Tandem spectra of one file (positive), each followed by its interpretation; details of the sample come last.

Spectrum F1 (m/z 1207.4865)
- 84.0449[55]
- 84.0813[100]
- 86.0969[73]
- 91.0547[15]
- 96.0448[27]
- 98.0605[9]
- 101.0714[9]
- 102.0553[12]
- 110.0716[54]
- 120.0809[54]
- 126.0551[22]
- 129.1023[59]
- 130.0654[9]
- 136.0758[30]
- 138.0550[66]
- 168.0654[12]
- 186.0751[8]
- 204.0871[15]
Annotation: Low-mass fragments fit 130.0654 C9H8N+, 120.0809 C8H10N+, 110.0716 C5H8N3+, 102.0553 C4H8NO2+, 101.0714 C4H9N2O+, 98.0605 C5H8NO+, 96.0448 C5H6NO+, 91.0547 C7H7+, 86.0969 C5H12N+, 84.0813 C5H10N+, 84.0449 C4H6NO+. Commonly read as 120.0809 (phenylalanine immonium), 110.0716 (histidine immonium), 86.0969 (leucine or isoleucine immonium), though other structures fit. Formula: undetermined. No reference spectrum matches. RT 357 s.

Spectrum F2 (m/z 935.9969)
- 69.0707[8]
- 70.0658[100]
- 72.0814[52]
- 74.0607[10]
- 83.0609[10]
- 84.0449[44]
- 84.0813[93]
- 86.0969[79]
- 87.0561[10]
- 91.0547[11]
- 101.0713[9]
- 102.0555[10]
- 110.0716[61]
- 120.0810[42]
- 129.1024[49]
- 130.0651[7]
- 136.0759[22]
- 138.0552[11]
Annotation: Low-mass fragments fit 138.0552 C7H8NO2+, 130.0651 C9H8N+, 120.0810 C8H10N+, 110.0716 C5H8N3+, 102.0555 C4H8NO2+, 101.0713 C4H9N2O+, 91.0547 C7H7+, 87.0561 C3H7N2O+, 86.0969 C5H12N+, 84.0813 C5H10N+, 84.0449 C4H6NO+, 83.0609 C4H7N2+, 74.0607 C3H8NO+, 72.0814 C4H10N+, 70.0658 C4H8N+, 69.0707 C5H9+. Commonly read as 120.0810 (phenylalanine immonium), 110.0716 (histidine immonium), 86.0969 (leucine or isoleucine immonium), though other structures fit. Formula: undetermined. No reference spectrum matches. RT 364 s.

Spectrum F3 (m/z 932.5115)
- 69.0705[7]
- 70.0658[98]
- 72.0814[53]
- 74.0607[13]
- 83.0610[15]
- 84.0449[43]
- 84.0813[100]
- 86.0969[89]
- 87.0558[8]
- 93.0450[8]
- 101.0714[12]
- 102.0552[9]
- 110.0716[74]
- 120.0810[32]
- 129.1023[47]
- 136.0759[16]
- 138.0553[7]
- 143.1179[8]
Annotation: Low-mass fragments fit 138.0553 C7H8NO2+, 120.0810 C8H10N+, 110.0716 C5H8N3+, 102.0552 C4H8NO2+, 101.0714 C4H9N2O+, 93.0450 C5H5N2+, 87.0558 C3H7N2O+, 86.0969 C5H12N+, 84.0813 C5H10N+, 84.0449 C4H6NO+, 83.0610 C4H7N2+, 74.0607 C3H8NO+, 72.0814 C4H10N+, 70.0658 C4H8N+, 69.0705 C5H9+. Commonly read as 120.0810 (phenylalanine immonium), 110.0716 (histidine immonium), 86.0969 (leucine or isoleucine immonium), though other structures fit. Formula: undetermined. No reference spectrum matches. RT 364 s.

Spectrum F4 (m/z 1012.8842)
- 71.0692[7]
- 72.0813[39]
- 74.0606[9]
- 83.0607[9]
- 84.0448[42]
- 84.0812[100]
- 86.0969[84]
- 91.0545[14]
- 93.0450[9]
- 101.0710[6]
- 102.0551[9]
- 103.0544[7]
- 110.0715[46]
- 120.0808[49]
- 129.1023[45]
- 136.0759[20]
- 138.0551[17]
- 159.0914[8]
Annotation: Low-mass fragments fit 159.0914 C10H11N2+, 136.0759 C8H10NO+, 120.0808 C8H10N+, 110.0715 C5H8N3+, 103.0544 C8H7+, 102.0551 C4H8NO2+, 101.0710 C4H9N2O+, 93.0450 C5H5N2+, 91.0545 C7H7+, 86.0969 C5H12N+, 84.0812 C5H10N+, 84.0448 C4H6NO+, 83.0607 C4H7N2+, 74.0606 C3H8NO+, 72.0813 C4H10N+. Commonly read as 136.0759 (tyrosine immonium), 120.0808 (phenylalanine immonium), 110.0715 (histidine immonium), though other structures fit. Formula: undetermined. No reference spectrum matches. RT 370 s.

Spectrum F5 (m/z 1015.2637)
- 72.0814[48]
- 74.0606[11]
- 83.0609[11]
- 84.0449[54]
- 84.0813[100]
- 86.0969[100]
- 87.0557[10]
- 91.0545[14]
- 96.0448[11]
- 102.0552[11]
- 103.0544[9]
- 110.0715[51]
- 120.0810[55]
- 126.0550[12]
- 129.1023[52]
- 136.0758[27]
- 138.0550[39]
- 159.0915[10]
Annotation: Low-mass fragments fit 159.0915 C10H11N2+, 120.0810 C8H10N+, 110.0715 C5H8N3+, 103.0544 C8H7+, 102.0552 C4H8NO2+, 96.0448 C5H6NO+, 91.0545 C7H7+, 87.0557 C3H7N2O+, 86.0969 C5H12N+, 84.0813 C5H10N+, 84.0449 C4H6NO+, 83.0609 C4H7N2+, 74.0606 C3H8NO+, 72.0814 C4H10N+. Commonly read as 120.0810 (phenylalanine immonium), 110.0715 (histidine immonium), 84.0813 (lysine or pipecolate immonium), though other structures fit. Formula: undetermined. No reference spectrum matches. RT 356 s.

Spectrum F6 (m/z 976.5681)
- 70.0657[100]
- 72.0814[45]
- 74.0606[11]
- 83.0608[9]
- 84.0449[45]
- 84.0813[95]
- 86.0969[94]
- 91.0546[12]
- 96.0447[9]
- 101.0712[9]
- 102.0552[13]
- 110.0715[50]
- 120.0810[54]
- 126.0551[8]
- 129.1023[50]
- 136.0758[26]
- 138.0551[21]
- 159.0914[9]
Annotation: Low-mass fragments fit 159.0914 C10H11N2+, 120.0810 C8H10N+, 110.0715 C5H8N3+, 102.0552 C4H8NO2+, 101.0712 C4H9N2O+, 96.0447 C5H6NO+, 91.0546 C7H7+, 86.0969 C5H12N+, 84.0813 C5H10N+, 84.0449 C4H6NO+, 83.0608 C4H7N2+, 74.0606 C3H8NO+, 72.0814 C4H10N+, 70.0657 C4H8N+. Commonly read as 120.0810 (phenylalanine immonium), 110.0715 (histidine immonium), 84.0813 (lysine or pipecolate immonium), though other structures fit. Formula: undetermined. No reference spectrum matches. RT 356 s.

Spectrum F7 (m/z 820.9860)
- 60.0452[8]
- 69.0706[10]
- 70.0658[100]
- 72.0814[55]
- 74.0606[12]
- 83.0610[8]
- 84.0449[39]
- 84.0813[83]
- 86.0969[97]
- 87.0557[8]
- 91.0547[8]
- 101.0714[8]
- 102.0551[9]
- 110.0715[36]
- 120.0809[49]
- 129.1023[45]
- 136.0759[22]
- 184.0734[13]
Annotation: Low-mass fragments fit 120.0809 C8H10N+, 110.0715 C5H8N3+, 102.0551 C4H8NO2+, 101.0714 C4H9N2O+, 91.0547 C7H7+, 87.0557 C3H7N2O+, 86.0969 C5H12N+, 84.0813 C5H10N+, 84.0449 C4H6NO+, 83.0610 C4H7N2+, 74.0606 C3H8NO+, 72.0814 C4H10N+, 70.0658 C4H8N+, 69.0706 C5H9+, 60.0452 C2H6NO+. Commonly read as 120.0809 (phenylalanine immonium), 110.0715 (histidine immonium), 84.0813 (lysine or pipecolate immonium), though other structures fit. Formula: undetermined. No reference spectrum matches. RT 357 s.

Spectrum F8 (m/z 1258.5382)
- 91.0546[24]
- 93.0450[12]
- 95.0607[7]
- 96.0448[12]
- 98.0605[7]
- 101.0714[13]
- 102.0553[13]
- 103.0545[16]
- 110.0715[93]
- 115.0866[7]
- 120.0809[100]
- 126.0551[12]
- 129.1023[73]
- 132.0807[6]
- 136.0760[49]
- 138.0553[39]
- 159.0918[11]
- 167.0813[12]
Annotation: Low-mass fragments fit 159.0918 C10H11N2+, 138.0553 C7H8NO2+, 136.0760 C8H10NO+, 132.0807 C9H10N+, 120.0809 C8H10N+, 115.0866 C5H11N2O+, 110.0715 C5H8N3+, 103.0545 C8H7+, 102.0553 C4H8NO2+, 101.0714 C4H9N2O+, 98.0605 C5H8NO+, 96.0448 C5H6NO+, 95.0607 C5H7N2+, 93.0450 C5H5N2+, 91.0546 C7H7+. Commonly read as 136.0760 (tyrosine immonium), 120.0809 (phenylalanine immonium), 110.0715 (histidine immonium), though other structures fit. Formula: undetermined. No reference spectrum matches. RT 369 s.

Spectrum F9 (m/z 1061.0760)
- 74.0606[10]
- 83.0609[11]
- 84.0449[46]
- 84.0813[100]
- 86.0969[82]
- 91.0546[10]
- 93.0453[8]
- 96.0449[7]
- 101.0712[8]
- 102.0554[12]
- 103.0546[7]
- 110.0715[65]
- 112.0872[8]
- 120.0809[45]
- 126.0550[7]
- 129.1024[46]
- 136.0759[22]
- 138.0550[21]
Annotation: Low-mass fragments fit 120.0809 C8H10N+, 112.0872 C5H10N3+, 110.0715 C5H8N3+, 103.0546 C8H7+, 102.0554 C4H8NO2+, 101.0712 C4H9N2O+, 96.0449 C5H6NO+, 93.0453 C5H5N2+, 91.0546 C7H7+, 86.0969 C5H12N+, 84.0813 C5H10N+, 84.0449 C4H6NO+, 83.0609 C4H7N2+, 74.0606 C3H8NO+. Commonly read as 120.0809 (phenylalanine immonium), 110.0715 (histidine immonium), 86.0969 (leucine or isoleucine immonium), though other structures fit. Formula: undetermined. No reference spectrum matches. RT 362 s.

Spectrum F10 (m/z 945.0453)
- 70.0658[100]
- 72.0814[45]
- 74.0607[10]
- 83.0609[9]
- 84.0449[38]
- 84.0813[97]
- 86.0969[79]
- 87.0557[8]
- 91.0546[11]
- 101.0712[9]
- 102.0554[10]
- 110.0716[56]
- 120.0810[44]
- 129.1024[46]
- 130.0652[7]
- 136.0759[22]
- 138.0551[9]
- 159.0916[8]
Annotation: Low-mass fragments fit 159.0916 C10H11N2+, 130.0652 C9H8N+, 120.0810 C8H10N+, 110.0716 C5H8N3+, 102.0554 C4H8NO2+, 101.0712 C4H9N2O+, 91.0546 C7H7+, 87.0557 C3H7N2O+, 86.0969 C5H12N+, 84.0813 C5H10N+, 84.0449 C4H6NO+, 83.0609 C4H7N2+, 74.0607 C3H8NO+, 72.0814 C4H10N+, 70.0658 C4H8N+. Commonly read as 120.0810 (phenylalanine immonium), 110.0716 (histidine immonium), 86.0969 (leucine or isoleucine immonium), though other structures fit. Formula: undetermined. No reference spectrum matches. RT 366 s.

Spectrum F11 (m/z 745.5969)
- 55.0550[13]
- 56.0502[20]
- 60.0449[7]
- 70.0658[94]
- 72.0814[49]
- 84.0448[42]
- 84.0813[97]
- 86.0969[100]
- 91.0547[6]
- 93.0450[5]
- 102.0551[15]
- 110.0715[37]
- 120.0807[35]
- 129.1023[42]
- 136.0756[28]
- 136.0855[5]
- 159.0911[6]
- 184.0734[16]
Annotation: Low-mass fragments fit 120.0807 C8H10N+, 110.0715 C5H8N3+, 102.0551 C4H8NO2+, 93.0450 C5H5N2+, 91.0547 C7H7+, 86.0969 C5H12N+, 84.0813 C5H10N+, 84.0448 C4H6NO+, 72.0814 C4H10N+, 70.0658 C4H8N+, 60.0449 C2H6NO+, 56.0502 C3H6N+, 55.0550 C4H7+. Commonly read as 120.0807 (phenylalanine immonium), 110.0715 (histidine immonium), 84.0813 (lysine or pipecolate immonium), though other structures fit. Formula: undetermined. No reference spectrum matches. RT 367 s.

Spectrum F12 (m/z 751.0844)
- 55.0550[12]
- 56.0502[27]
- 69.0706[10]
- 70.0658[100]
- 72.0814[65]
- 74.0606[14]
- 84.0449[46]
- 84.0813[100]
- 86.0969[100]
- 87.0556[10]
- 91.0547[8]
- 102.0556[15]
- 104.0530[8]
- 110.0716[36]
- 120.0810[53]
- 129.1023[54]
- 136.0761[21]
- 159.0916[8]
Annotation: Low-mass fragments fit 159.0916 C10H11N2+, 136.0761 C8H10NO+, 120.0810 C8H10N+, 110.0716 C5H8N3+, 102.0556 C4H8NO2+, 91.0547 C7H7+, 87.0556 C3H7N2O+, 86.0969 C5H12N+, 84.0813 C5H10N+, 84.0449 C4H6NO+, 74.0606 C3H8NO+, 72.0814 C4H10N+, 70.0658 C4H8N+, 69.0706 C5H9+, 56.0502 C3H6N+, 55.0550 C4H7+. Commonly read as 136.0761 (tyrosine immonium), 120.0810 (phenylalanine immonium), 110.0716 (histidine immonium), though other structures fit. Formula: undetermined. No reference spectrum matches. RT 363 s.

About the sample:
Species: Mus musculus
MS platform: Q Exactive
Preparation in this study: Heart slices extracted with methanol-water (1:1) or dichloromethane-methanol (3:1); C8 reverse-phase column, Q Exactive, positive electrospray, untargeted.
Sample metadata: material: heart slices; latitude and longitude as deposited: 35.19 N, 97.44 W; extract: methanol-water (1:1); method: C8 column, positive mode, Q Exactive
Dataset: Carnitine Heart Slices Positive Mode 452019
